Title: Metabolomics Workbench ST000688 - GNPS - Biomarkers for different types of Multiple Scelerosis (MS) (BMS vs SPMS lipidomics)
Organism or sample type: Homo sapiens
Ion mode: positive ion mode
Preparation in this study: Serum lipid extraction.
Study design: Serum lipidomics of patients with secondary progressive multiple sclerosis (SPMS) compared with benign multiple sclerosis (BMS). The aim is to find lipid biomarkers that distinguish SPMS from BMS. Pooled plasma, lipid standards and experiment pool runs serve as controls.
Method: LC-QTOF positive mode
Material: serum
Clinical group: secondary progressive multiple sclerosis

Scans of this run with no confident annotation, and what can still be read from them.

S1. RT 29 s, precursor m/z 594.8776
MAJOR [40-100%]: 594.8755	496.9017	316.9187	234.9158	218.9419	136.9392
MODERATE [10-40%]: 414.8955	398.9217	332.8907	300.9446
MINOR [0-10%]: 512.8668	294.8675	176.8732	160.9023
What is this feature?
Reads as inorganic or metal-containing ion. Estimated probability 0.80.

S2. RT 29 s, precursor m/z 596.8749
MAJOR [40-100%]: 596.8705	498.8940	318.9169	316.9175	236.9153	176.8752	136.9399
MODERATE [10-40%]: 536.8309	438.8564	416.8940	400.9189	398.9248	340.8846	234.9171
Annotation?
Reads as inorganic or metal-containing ion. Estimated probability 0.80.

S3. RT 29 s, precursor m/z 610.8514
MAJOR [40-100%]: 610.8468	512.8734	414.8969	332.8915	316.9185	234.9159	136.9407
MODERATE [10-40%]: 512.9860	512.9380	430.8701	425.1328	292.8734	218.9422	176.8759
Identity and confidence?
Reads as inorganic or metal-containing ion. Estimated probability 0.80.

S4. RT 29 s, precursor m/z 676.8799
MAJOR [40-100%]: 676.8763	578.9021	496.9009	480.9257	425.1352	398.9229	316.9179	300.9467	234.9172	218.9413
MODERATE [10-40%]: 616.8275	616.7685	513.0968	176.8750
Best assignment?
Reads as inorganic or metal-containing ion. Estimated probability 0.80.

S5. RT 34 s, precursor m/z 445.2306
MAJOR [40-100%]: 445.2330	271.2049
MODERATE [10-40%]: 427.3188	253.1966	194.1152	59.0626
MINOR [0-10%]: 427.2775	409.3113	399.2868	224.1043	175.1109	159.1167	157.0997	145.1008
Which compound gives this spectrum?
Small ions: 159.1167 C12H15+, 145.1008 C11H13+.

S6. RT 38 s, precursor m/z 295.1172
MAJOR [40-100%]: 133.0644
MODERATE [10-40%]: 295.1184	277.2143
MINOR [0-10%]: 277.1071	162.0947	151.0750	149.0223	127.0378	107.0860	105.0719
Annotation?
Ion formula probably C15H19O6+. This ion alone may not settle the call. Estimated probability 0.57.
Assigned peaks: 295.1184 = C15H19O6+ precursor | 277.1071 = C15H17O5+ loss of H2O | 151.0750 = C9H11O2+ | 133.0644 = C9H9O+

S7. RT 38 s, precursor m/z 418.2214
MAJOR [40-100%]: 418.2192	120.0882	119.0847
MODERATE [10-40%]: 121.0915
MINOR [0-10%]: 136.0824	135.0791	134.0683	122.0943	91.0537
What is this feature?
Ion formula probably C23H32NO6+. The call may need more than this one scan.

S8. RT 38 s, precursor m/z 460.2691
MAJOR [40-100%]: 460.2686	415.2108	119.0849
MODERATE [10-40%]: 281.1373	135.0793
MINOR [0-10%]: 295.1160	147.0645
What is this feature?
Ion formula probably C26H38NO6+. Estimated probability 0.59.
Assigned peaks: 460.2686 = C26H38NO6+ precursor | 415.2108 = C24H31O6+ loss of C2H7N | 281.1373 = C15H21O5+ | 135.0793 = C9H11O+ | 119.0849 = C9H11+

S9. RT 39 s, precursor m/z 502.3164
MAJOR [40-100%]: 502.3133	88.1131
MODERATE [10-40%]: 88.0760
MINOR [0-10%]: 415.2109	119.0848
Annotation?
Small ions: 119.0848 C9H11+, 88.1131 C5H14N+, 88.0760 C4H10NO+. Candidate ion formulas, none certain: C29H44NO6+, score 0.39.

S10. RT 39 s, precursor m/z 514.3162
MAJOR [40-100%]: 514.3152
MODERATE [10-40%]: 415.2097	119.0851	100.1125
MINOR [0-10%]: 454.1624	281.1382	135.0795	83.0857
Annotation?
Small ions: 119.0851 C9H11+, 100.1125 C6H14N+, 83.0857 C6H11+. Candidate ion formulas, none certain: C30H44NO6+, score 0.40.

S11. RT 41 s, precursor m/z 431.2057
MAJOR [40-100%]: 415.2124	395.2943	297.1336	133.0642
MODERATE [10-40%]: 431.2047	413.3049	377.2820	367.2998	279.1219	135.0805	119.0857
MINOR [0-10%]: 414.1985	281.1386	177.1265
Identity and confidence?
Ion C24H31O7+, likely [M+H]+ of C24H30O7; structure open. A better scan would help confirm this. Estimated probability 0.77.
Assigned peaks: 431.2047 = C24H31O7+ precursor | 297.1336 = C15H21O6+ | 281.1386 = C15H21O5+ | 279.1219 = C15H19O5+ | 177.1265 = C12H17O+ | 135.0805 = C9H11O+ | 133.0642 = C9H9O+ | 119.0857 = C9H11+

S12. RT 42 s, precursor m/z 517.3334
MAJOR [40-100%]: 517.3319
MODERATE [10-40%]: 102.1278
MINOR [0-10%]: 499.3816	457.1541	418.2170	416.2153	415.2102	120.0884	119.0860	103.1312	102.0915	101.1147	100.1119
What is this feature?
Small ions: 119.0860 C9H11+, 102.1278 C6H16N+.

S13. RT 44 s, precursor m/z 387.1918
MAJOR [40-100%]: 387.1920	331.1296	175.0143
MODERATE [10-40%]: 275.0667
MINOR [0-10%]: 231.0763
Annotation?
Ion formula probably C21H27N2O5+. A better scan would help confirm this. Estimated probability 0.74.
Assigned peaks: 387.1920 = C21H27N2O5+ precursor | 331.1296 = C17H19N2O5+ loss of C4H8 | 275.0667 = C13H11N2O5+ | 231.0763 = C12H11N2O3+

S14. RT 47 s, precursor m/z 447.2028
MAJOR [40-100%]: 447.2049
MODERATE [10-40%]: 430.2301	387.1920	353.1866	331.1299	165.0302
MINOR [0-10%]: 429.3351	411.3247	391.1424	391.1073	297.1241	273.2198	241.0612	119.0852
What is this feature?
Losses from the precursor: C4H8 to 391.1424. Small ions: 119.0852 C9H11+.

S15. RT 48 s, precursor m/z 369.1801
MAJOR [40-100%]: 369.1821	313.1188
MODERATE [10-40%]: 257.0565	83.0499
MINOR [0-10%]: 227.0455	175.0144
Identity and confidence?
Ion formula probably C21H25N2O4+. Estimated probability 0.73.
Assigned peaks: 369.1821 = C21H25N2O4+ precursor | 313.1188 = C17H17N2O4+ loss of C4H8 | 257.0565 = C13H9N2O4+ | 83.0499 = C5H7O+

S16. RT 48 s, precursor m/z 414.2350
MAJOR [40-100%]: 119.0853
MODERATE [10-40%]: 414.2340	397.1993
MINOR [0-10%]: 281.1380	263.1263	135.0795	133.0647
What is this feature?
Ion C21H33N3NaO4+, likely [M+Na]+ of C21H33N3O4; structure open. This ion alone may not settle the call. Estimated probability 0.83.
Assigned peaks: 414.2340 = C21H33N3NaO4+ precursor | 135.0795 = C9H11O+ | 133.0647 = C9H9O+ | 119.0853 = C9H11+

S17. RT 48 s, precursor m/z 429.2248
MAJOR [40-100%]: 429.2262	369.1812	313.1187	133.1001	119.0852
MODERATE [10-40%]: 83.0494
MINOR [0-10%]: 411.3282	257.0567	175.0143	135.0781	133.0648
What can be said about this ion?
Small ions: 119.0852 C9H11+, 83.0494 C5H7O+.

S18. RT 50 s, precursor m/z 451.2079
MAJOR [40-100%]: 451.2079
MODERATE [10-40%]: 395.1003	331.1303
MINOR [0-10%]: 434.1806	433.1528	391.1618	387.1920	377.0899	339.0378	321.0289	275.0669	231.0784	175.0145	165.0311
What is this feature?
Ion formula probably C25H32NaO6+. This ion alone may not settle the call.

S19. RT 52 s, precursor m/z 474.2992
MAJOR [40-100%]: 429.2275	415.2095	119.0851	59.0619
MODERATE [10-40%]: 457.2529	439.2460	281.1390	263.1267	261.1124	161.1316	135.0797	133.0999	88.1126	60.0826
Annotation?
Small ions: 161.1316 C12H17+, 119.0851 C9H11+, 88.1126 C5H14N+.

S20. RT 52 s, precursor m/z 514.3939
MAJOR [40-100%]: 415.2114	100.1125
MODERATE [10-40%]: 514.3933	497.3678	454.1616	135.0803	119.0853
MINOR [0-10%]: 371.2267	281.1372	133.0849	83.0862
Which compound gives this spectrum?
Losses from the precursor: NH3 to 497.3678. Small ions: 119.0853 C9H11+, 100.1125 C6H14N+, 83.0862 C6H11+.

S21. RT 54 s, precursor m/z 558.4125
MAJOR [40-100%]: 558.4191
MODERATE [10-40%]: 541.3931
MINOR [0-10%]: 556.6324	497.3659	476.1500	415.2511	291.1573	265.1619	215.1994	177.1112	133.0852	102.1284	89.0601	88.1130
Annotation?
Small ions: 102.1284 C6H16N+, 89.0601 C4H9O2+, 88.1130 C5H14N+.

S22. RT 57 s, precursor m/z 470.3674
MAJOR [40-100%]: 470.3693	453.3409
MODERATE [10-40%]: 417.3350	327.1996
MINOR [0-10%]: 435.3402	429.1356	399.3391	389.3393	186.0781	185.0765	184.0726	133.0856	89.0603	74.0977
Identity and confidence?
Losses from the precursor: NH3 to 453.3409. Small ions: 89.0603 C4H9O2+.

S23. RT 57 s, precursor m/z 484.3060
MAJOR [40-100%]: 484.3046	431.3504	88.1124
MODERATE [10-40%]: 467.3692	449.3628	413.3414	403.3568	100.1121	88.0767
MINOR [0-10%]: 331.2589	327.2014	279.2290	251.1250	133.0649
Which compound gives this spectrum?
Small ions: 100.1121 C6H14N+, 88.1124 C5H14N+.

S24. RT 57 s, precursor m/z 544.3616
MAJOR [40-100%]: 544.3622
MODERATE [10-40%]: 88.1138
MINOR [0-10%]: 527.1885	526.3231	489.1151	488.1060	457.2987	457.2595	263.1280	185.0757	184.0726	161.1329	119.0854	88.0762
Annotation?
Small ions: 161.1329 C12H17+, 119.0854 C9H11+, 88.0762 C4H10NO+.

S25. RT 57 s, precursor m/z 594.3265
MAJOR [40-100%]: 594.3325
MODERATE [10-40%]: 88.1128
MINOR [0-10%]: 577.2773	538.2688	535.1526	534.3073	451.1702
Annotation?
Losses from the precursor: C2H4O2 to 534.3073. Small ions: 88.1128 C5H14N+.

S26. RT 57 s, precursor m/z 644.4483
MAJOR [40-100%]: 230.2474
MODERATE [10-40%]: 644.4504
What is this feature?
Candidate ion formulas, none certain: C31H67NO10P+, score 0.13; C38H62NO7+, score 0.12.

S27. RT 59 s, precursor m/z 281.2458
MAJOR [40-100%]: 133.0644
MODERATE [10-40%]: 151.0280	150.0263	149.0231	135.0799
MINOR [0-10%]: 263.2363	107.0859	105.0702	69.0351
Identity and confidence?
Ion formula probably C18H33O2+. This ion alone may not settle the call.

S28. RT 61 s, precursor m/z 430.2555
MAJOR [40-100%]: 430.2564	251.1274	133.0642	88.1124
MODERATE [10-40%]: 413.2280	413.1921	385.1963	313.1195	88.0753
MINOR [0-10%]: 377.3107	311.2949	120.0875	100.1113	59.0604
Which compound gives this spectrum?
Losses from the precursor: NH3 to 413.2280. Small ions: 100.1113 C6H14N+, 88.1124 C5H14N+, 88.0753 C4H10NO+, 59.0604 C2H7N2+. Candidate ion formulas, none certain: C20H36N3O7+, score 0.16; C21H32N7O3+, score 0.09.

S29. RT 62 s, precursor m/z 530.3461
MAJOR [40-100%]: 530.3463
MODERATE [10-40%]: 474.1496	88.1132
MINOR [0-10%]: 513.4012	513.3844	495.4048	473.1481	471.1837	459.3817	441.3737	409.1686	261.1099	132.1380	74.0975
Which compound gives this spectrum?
Small ions: 132.1380 C7H18NO+.
